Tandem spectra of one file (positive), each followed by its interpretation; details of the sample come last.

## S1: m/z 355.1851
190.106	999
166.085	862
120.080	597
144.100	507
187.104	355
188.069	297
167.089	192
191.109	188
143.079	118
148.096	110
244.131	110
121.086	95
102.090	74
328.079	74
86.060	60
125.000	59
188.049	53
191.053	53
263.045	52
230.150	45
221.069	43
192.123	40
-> Low-mass fragments fit 148.096 C6H14NO3+, 120.080 C8H10N+, 86.060 C4H8NO+. Eluted at 68 s.

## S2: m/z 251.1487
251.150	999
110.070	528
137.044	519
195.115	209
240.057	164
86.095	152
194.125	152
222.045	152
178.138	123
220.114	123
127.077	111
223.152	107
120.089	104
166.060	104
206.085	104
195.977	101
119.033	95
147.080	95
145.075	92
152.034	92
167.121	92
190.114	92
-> Ion formula C12H19N4O2+; adduct and structure open. A better scan would help confirm this. Eluted at 69 s.

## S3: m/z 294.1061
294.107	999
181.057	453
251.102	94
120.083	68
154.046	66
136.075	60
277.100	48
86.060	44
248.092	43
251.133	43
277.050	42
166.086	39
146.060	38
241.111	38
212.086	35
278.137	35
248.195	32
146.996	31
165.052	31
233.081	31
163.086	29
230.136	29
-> Low-mass fragments fit 166.086 C9H12NO2+, 86.060 C4H8NO+. Eluted at 69 s.

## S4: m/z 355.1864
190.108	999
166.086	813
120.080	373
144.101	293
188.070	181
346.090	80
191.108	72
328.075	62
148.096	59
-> Low-mass fragments fit 148.096 C6H14NO3+, 144.101 C7H14NO2+, 120.080 C8H10N+. Eluted at 72 s.

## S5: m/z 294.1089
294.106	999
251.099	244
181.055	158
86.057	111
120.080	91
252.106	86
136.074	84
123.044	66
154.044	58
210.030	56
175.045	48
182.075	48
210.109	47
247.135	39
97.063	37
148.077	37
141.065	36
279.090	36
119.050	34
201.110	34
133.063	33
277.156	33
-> Low-mass fragments fit 141.065 C6H9N2O2+, 123.044 C7H7O2+, 120.080 C8H10N+. Eluted at 74 s.

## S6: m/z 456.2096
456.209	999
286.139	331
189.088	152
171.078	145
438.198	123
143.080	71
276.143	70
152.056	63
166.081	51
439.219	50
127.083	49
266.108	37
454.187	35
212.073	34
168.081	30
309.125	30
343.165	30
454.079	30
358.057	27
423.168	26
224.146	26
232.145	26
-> Ranked ion formulas (unconfirmed): C24H30N3O6+, score 0.11. Mass differences fit H2O to 438.198. Low-mass fragments fit 143.080 C6H11N2O2+. Eluted at 71 s.

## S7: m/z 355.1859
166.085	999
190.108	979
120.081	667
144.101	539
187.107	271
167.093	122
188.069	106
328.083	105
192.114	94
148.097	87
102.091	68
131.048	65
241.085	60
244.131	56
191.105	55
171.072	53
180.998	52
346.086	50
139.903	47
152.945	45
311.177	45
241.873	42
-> Ranked ion formulas (unconfirmed): C17H27N2O6+, score 0.41. Low-mass fragments fit 148.097 C6H14NO3+, 120.081 C8H10N+. Eluted at 68 s.

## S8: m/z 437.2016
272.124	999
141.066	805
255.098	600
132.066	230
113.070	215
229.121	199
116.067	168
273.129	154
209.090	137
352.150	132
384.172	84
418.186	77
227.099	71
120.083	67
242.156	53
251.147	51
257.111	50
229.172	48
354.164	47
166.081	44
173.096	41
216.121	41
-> Low-mass fragments fit 132.066 C5H10NO3+, 113.070 C5H9N2O+. Eluted at 68 s.

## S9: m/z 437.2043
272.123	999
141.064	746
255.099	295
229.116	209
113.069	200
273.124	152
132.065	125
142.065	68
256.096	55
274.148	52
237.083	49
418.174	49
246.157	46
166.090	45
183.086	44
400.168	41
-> Low-mass fragments fit 142.065 C10H8N+, 141.064 C6H9N2O2+, 132.065 C5H10NO3+. Eluted at 70 s.

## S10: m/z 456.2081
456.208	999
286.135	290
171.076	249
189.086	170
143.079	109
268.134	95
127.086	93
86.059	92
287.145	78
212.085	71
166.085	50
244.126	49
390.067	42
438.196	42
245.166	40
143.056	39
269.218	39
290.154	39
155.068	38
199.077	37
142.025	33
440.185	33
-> Mass differences fit H2O to 438.196. Low-mass fragments fit 127.086 C6H11N2O+, 86.059 C4H8NO+. Eluted at 70 s.

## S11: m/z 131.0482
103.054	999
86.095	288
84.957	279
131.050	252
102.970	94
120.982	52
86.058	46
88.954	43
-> Mass differences fit CO to 103.054. Low-mass fragments fit 103.054 C8H7+. Eluted at 66 s.

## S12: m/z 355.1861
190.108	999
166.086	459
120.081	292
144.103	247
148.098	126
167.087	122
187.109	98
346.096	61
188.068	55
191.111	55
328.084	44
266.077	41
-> Low-mass fragments fit 166.086 C9H12NO2+, 120.081 C8H10N+. Eluted at 69 s.

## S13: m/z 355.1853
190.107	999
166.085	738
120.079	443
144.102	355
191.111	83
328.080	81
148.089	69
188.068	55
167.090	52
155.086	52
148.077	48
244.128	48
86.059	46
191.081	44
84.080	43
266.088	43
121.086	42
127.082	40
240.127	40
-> Ranked ion formulas (unconfirmed): C17H27N2O6+, score 0.33. Low-mass fragments fit 144.102 C7H14NO2+, 120.079 C8H10N+. Eluted at 70 s.

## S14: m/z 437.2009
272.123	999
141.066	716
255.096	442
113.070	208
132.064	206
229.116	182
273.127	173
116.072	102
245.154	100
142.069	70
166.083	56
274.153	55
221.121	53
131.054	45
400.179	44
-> Low-mass fragments fit 132.064 C5H10NO3+, 113.070 C5H9N2O+. Eluted at 73 s.

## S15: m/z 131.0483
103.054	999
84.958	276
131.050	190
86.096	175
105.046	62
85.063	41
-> Low-mass fragments fit 103.054 C8H7+. Eluted at 67 s.

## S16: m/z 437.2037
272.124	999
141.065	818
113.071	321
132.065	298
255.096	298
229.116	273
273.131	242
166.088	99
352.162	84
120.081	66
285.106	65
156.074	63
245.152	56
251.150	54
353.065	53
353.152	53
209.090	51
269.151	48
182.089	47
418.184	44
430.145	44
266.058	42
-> Low-mass fragments fit 141.065 C6H9N2O2+, 132.065 C5H10NO3+, 113.071 C5H9N2O+. Eluted at 72 s.

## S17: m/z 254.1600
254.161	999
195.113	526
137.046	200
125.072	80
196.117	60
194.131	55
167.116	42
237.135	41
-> [M+H]+ of C11H19N5O2; a weak lead is Verpacamide A, NC(N)=NCCCC1NC(=O)C2CCCN2C1=O or something close to it. Likely class: Carboxylic acids and derivatives. A better scan would help confirm this. Confidence 0.59. Eluted at 70 s.
Structure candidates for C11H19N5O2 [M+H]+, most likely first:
  Verpacamide A, NC(N)=NCCCC1NC(=O)C2CCCN2C1=O 59%
  something else 41%
Peak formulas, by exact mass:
  137.046 C5H5N4O+
  195.113 C10H15N2O2+ (loss of CH5N3)
  254.161 C11H20N5O2+ precursor

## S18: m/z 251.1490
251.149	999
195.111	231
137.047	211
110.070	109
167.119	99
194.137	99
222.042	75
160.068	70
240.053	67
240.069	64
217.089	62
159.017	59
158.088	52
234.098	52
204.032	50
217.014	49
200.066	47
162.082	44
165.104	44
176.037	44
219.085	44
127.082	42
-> Ion formula C12H19N4O2+; adduct and structure open. A better scan would help confirm this. Eluted at 71 s.

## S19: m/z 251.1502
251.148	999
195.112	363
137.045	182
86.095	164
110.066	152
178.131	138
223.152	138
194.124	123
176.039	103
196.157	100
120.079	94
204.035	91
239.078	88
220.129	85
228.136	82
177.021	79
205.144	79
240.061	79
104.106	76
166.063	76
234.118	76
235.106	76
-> Ion formula C12H19N4O2+; adduct and structure open. A better scan would help confirm this. Eluted at 70 s.

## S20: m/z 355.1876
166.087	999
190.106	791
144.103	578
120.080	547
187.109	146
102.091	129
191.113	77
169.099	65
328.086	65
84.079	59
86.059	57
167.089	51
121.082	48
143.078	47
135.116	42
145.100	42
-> Low-mass fragments fit 120.080 C8H10N+, 86.059 C4H8NO+, 84.079 C5H10N+. Eluted at 67 s.

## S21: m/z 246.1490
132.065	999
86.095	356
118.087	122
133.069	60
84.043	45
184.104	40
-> Low-mass fragments fit 86.095 C5H12N+. Eluted at 72 s.

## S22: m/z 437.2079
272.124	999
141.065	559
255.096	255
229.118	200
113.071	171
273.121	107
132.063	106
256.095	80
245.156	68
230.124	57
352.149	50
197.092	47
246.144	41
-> Tentative composition C25H29N2O5+. Confidence 0.52. Eluted at 73 s.
Peak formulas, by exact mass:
  113.071 C5H9N2O+
  141.065 C6H9N2O2+
  197.092 C9H13N2O3+
  229.118 C10H17N2O4+
  255.096 C11H15N2O5+
  256.095 C15H14NO3+
  273.121 C15H17N2O3+

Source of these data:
Organism or sample type: Homo sapiens
Instrument: maXis
Study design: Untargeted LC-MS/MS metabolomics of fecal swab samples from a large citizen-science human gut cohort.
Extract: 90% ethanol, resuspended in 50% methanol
Material: feces
Clinical group: unhealthy (not otherwise specified)
Data set: AmericanGut3K dataset
